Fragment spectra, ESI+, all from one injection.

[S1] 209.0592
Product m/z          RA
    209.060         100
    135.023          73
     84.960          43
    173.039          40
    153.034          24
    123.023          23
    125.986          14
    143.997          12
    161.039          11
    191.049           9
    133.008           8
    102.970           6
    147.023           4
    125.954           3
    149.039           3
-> Neutral losses: H2O to 191.049, 2 H2O to 173.039. Formula: undetermined. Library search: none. Elutes at 261 s.

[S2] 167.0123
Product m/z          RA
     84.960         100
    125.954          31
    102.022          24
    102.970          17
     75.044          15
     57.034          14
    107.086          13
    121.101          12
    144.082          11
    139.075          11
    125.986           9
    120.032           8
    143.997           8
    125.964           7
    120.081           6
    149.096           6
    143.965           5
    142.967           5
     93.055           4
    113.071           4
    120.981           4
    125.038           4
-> Reads as calcium adduct ion (CaC5H7N2O2+). (p = 0.60). Elutes at 260 s.

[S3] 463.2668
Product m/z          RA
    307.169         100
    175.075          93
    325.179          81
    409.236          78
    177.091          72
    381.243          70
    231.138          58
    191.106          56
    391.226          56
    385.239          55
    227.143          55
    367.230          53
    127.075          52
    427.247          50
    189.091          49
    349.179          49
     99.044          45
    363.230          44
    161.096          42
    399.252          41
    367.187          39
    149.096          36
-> Ion formula probably C26H39O7+. (p = 0.89). Elutes at 257 s.
Peak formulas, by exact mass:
m/z 99.044 C5H7O2+
m/z 127.075 C7H11O2+
m/z 149.096 C10H13O+
m/z 161.096 C11H13O+
m/z 175.075 C11H11O2+
m/z 177.091 C11H13O2+
m/z 189.091 C12H13O2+
m/z 191.106 C12H15O2+
m/z 227.143 C16H19O+
m/z 231.138 C15H19O2+
m/z 349.179 C23H25O3+ (loss of C3H14O4)
m/z 381.243 C25H33O3+ (loss of CH6O4)
m/z 391.226 C26H31O3+ (loss of H8O4)
m/z 399.252 C25H35O4+ (loss of CH2O2 + H2O)
m/z 409.236 C26H33O4+ (loss of 3 H2O)
m/z 427.247 C26H35O5+ (loss of 2 H2O)

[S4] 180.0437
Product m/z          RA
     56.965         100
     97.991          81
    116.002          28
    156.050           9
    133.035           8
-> Reads as calcium adduct ion (CaC6H10N3O+). (p = 0.94). Elutes at 264 s.

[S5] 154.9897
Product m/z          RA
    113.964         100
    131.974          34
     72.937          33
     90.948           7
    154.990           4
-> Reads as inorganic or metal-containing ion. (p = 0.80). Elutes at 255 s.

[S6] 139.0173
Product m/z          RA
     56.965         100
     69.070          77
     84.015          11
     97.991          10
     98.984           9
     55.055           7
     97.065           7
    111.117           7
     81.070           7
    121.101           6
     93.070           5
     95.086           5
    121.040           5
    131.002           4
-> Reads as calcium adduct ion (CaC4H7N2O+). (p = 0.79). Elutes at 258 s.

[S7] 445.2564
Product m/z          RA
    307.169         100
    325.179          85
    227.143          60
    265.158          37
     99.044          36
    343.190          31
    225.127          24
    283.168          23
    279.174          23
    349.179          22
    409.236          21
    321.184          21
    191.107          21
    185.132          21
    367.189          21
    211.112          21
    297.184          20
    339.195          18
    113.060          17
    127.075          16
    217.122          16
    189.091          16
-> Ion formula probably C26H37O6+. (p = 0.74). Elutes at 256 s.
Peak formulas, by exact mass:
m/z 99.044 C5H7O2+
m/z 113.060 C6H9O2+
m/z 127.075 C7H11O2+
m/z 185.132 C14H17+
m/z 189.091 C12H13O2+
m/z 191.107 C12H15O2+
m/z 211.112 C15H15O+
m/z 217.122 C14H17O2+
m/z 225.127 C16H17O+
m/z 227.143 C16H19O+
m/z 265.158 C19H21O+ (loss of C7H16O5)
m/z 279.174 C20H23O+ (loss of C6H14O5)
m/z 283.168 C19H23O2+ (loss of C7H14O4)
m/z 297.184 C20H25O2+ (loss of C6H12O4)
m/z 325.179 C21H25O3+ (loss of C5H12O3)
m/z 339.195 C22H27O3+ (loss of C4H10O3)
m/z 343.190 C21H27O4+ (loss of C5H10O2)
m/z 349.179 C23H25O3+ (loss of C3H12O3)
m/z 367.189 C23H27O4+ (loss of C3H10O2)
m/z 409.236 C26H33O4+ (loss of 2 H2O)

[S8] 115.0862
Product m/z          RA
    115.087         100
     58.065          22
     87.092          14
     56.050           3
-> [M+H]+ of C5H10N2O; best candidate, uncertain: 1,3-Dimethyl-2-imidazolidinone, CN1CCN(C)C1=O. (p = 0.68). Elutes at 260 s.
Structure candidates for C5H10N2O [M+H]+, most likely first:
1,3-Dimethyl-2-imidazolidinone, CN1CCN(C)C1=O (68%)
1-methylpiperazin-2-one, CN1CCNCC1=O (7%)
other (25%)
Peak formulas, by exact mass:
m/z 56.050 C3H6N+ (loss of C2H5NO)
m/z 58.065 C3H8N+ (loss of C2H3NO)
m/z 87.092 C4H11N2+ (loss of CO)
m/z 115.087 precursor

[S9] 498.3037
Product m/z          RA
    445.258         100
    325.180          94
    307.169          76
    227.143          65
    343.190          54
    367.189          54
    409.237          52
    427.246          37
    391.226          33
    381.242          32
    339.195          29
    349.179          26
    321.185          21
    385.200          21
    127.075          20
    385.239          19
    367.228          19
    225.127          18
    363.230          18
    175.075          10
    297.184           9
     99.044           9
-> C26H44NO8+; most likely C26H40O8 as [M+NH4]+. No structure assigned. Elutes at 257 s.

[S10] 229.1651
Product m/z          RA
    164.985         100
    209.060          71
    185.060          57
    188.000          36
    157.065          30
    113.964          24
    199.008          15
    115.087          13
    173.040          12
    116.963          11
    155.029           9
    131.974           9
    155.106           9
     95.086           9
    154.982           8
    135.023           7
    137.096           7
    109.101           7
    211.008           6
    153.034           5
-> Ion formula C10H21N4O2+; adduct and structure open. This scan alone may not settle the call. Much of the strong signal is not assigned to this ion. Elutes at 256 s.

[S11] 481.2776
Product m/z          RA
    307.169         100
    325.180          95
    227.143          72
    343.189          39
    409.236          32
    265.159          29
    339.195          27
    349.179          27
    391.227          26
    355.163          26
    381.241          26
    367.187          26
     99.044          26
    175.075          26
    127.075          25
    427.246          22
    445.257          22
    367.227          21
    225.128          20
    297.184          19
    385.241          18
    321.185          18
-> Ion formula probably C26H41O8+. This scan alone may not settle the call. (p = 0.75). Elutes at 256 s.
Peak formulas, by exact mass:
m/z 99.044 C5H7O2+
m/z 127.075 C7H11O2+
m/z 175.075 C11H11O2+
m/z 227.143 C16H19O+
m/z 349.179 C23H25O3+ (loss of C3H16O5)
m/z 367.227 C24H31O3+ (loss of C2H10O5)
m/z 381.241 C25H33O3+ (loss of CH8O5)
m/z 391.227 C26H31O3+ (loss of H10O5)
m/z 409.236 C26H33O4+ (loss of H8O4)
m/z 427.246 C26H35O5+ (loss of 3 H2O)
m/z 445.257 C26H37O6+ (loss of 2 H2O)

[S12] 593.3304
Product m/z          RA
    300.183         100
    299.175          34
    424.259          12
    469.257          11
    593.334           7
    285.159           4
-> Ion formula probably C33H45N4O6+. (p = 0.51). Elutes at 262 s.
Structure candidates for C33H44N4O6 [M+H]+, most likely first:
Urobilinogen, CCC1=C(C)C(Cc2[nH]c(Cc3[nH]c(CC4NC(=O)C(C)=C4CC)c(C)c3CCC(=O)O)c(CCC(=O)O)c2C)NC1=O (30%)
other (70%)
Peak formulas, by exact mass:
m/z 285.159 C17H21N2O2+
m/z 299.175 C18H23N2O2+
m/z 300.183 C18H24N2O2+•
m/z 424.259 C25H34N3O3+ (loss of C8H11NO3)
m/z 593.334 precursor

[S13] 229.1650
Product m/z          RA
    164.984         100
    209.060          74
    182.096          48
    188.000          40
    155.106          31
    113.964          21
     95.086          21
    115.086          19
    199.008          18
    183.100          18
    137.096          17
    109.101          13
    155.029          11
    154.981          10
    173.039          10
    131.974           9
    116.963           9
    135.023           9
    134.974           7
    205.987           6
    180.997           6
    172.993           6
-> Ion formula C10H21N4O2+; adduct and structure open. This scan alone may not settle the call. Much of the strong signal is not assigned to this ion. Elutes at 262 s.

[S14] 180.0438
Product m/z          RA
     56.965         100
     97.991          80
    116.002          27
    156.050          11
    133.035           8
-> Reads as calcium adduct ion (CaC6H10N3O+). (p = 0.58). Elutes at 255 s.

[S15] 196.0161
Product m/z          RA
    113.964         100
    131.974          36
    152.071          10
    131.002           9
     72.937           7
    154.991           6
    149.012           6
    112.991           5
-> Reads as iron adduct ion (FeC6H10N3O+). (p = 0.86). Elutes at 261 s.

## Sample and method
Sample origin: Pan troglodytes
MS platform: Q Exactive
Study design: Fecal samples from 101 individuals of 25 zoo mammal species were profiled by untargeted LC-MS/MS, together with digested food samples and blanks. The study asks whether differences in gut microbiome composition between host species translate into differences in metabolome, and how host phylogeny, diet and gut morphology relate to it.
Material: feces
Method: LC-MS/MS, Q Exactive, DDA
Extract: 50% methanol
Project: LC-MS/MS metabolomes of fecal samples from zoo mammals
Keywords: Feces
